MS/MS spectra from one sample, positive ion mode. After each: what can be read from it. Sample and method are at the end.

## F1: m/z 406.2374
strong (>30%): 406.237 [C26H32NO3+ precursor]
medium (5-30%): 108.044 [C6H6NO+] 188.071 [C11H10NO2+] 297.184 388.227 [C26H30NO2+ (H2O lost)] 404.222
weak (<5%): 105.071 [C8H9+] 109.050 110.060 [C6H8NO+] 121.066 [C8H9O+] 131.086 [C10H11+] 136.040 [C7H6NO2+] 145.100 147.079 157.101 [C12H13+] 159.116 164.070 173.097 [C12H13O+] 189.075 197.131 202.085 209.130 237.163 [C18H21+] 238.122 [C16H16NO+] 239.143 [C17H19O+] 240.101 [C15H14NO2+] 254.116 256.133 [C16H18NO2+] 261.163 [C20H21+] 279.174 [C20H23O+] 342.183 360.195 [C24H26NO2+ (C2H6O lost)] 370.215 378.202 386.208 389.230
Assignment: Ion formula probably C26H32NO3+. (p = 0.80). tR 5.4 min.
Structure candidates for C26H31NO3 [M+H]+, most likely first: CC(C=CC1=C(C)C(=O)CCC1(C)C)=CC=CC(C)=CC(=O)Nc1ccc(O)cc1, p=0.15; C=C1CC(OC(=O)NC2=CC(=O)CC=C2)C2(C)CCC3=C4CCCC=C4CCC3C12, p=0.04; other, p=0.81

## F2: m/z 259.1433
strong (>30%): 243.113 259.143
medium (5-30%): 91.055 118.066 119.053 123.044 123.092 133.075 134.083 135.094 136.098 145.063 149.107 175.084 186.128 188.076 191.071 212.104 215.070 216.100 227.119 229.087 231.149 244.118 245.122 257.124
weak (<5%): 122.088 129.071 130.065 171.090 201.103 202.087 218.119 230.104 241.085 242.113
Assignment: Losses from the precursor: CO to 231.149. By mass alone: 149.107 C9H13N2+, 130.065 C9H8N+, 129.071 C10H9+, 123.092 C7H11N2+, 91.055 C7H7+. No confident formula. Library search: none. tR 4.9 min.

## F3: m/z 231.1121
strong (>30%): 215.081 [C12H11N2O2+ (CH4 lost)] 216.088 231.112 [C13H15N2O2+ precursor]
medium (5-30%): 121.076 [C7H9N2+] 199.087 [C12H11N2O+ (CH4O lost)]
weak (<5%): 108.068 122.081 137.060 163.040 200.089 201.065 214.074 217.091 229.095
Assignment: Ion C13H15N2O2+, likely [M+H]+ of C13H14N2O2; structure open. (p = 0.85). tR 4.0 min.
Structure candidates for C13H14N2O2 [M+H]+, most likely first: 2-methoxy-4-[(E)-2-(5-methyl-1H-pyrazol-3-yl)ethenyl]phenol, COc1cc(C=Cc2cc(C)[nH]n2)ccc1O, p=0.08; 3-methoxy-4-[(E)-2-(5-methyl-1H-pyrazol-3-yl)ethenyl]phenol, COc1cc(O)ccc1C=Cc1cc(C)[nH]n1, p=0.05; 2-methoxy-5-[2-(5-methyl-1H-pyrazol-3-yl)ethenyl]phenol, COc1ccc(C=Cc2cc(C)[nH]n2)cc1O, p=0.04; other, p=0.83

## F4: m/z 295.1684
strong (>30%): 145.065 [C10H9O+]
medium (5-30%): 133.065 [C9H9O+] 135.083 146.068 147.078 159.079 163.073 173.077 187.083 201.087 251.120 252.132 255.091 277.160 293.093 293.129
weak (<5%): 95.051 107.085 130.063 135.037 145.098 148.078 149.012 154.087 175.074 183.077 189.057 199.113 200.073 210.088 221.078 237.098 238.118 239.091 250.089 277.110
Assignment: Ion formula probably C20H23O2+. (p = 0.61). tR 5.0 min.

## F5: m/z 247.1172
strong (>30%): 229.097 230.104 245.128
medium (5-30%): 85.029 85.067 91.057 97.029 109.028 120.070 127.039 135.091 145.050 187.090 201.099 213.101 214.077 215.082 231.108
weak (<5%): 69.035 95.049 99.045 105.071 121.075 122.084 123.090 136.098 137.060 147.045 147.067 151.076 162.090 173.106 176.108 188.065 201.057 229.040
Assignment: By mass alone: 135.091 C8H11N2+, 127.039 C6H7O3+, 97.029 C5H5O2+, 85.029 C4H5O2+. No confident formula. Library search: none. tR 4.6 min.

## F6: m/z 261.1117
strong (>30%): 131.049 [C9H7O+] 189.054 [C11H9O3+ (C4H8O lost)]
medium (5-30%): 103.055 [C8H7+] 132.053 152.108 159.043 [C10H7O2+] 161.059 [C10H9O2+] 190.058
weak (<5%): 95.051 105.072 133.063 185.062 201.054
Assignment: Tentatively Isomeranzin, COc1ccc2ccc(=O)oc2c1CC(=O)C(C)C or a related isomer (C15H16O4, [M+H]+). Class: Coumarins and derivatives. (p = 0.55). tR 5.3 min.
Structure candidates, most likely first: Meranzin, COc1ccc2ccc(=O)oc2c1CC(O)C(C)(C)O as [M+H-H2O]+, p=0.13; Isomeranzin, COc1ccc2ccc(=O)oc2c1CC(=O)C(C)C as [M+H]+, p=0.09; Meranzin, COc1ccc2ccc(=O)oc2c1CC1OC1(C)C as [M+H]+, p=0.08; other, p=0.70

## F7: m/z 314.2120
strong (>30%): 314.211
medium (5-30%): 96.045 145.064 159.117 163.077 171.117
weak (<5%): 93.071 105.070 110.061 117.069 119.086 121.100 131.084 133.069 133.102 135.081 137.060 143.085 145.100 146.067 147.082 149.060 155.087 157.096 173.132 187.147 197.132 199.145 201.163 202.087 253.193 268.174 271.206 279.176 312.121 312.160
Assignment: Losses from the precursor: H2O + NH3 to 279.176, HNCO to 271.206. By mass alone: 173.132 C13H17+, 171.117 C13H15+, 159.117 C12H15+, 143.085 C11H11+, 133.102 C10H13+, 119.086 C9H11+, 110.061 C6H8NO+, 105.070 C8H9+. No confident formula. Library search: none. tR 4.9 min.

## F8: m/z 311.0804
strong (>30%): 108.045 [C6H6NO+] 156.011 [C6H6NO2S+] 156.077 [C6H10N3O2+]
medium (5-30%): 92.050 [C6H6N+] 154.061 [C6H8N3O2+] 155.069 157.079 173.058 218.023 [C6H8N3O4S+ (C6H7N lost)] 245.103 [C12H13N4O2+ (H2O2S lost)] 311.080 [C12H15N4O4S+ precursor]
weak (<5%): 109.048 110.060 [C6H8NO+] 125.059 127.051 141.053 157.015 230.080
Assignment: Likely Sulfadimethoxine, COc1cc(NS(=O)(=O)c2ccc(N)cc2)nc(OC)n1 (C12H14N4O4S, [M+H]+). Class: Benzene and substituted derivatives. (p = 0.79). tR 4.4 min.
Structure candidates for C12H14N4O4S [M+H]+, most likely first: Sulfadimethoxine, COc1cc(NS(=O)(=O)c2ccc(N)cc2)nc(OC)n1, p=0.79; sulphamoprine, COc1cc(OC)nc(NS(=O)(=O)c2ccc(N)cc2)n1, p=0.09; Sulfadoxine, COc1ncnc(NS(=O)(=O)c2ccc(N)cc2)c1OC, p=0.05; other, p=0.07

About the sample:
Source given for the study: food metagenome
Instrument: maXis
Sample metadata: extract: ethanol; material: AA Kenyan coffee beans raw; method: dilution 1x
Dataset: GFOP - Food - Plate16 fruit/veg
Tags: Global FoodOmics, GFOP, food, fruit, vegetable, metabolome
Accession: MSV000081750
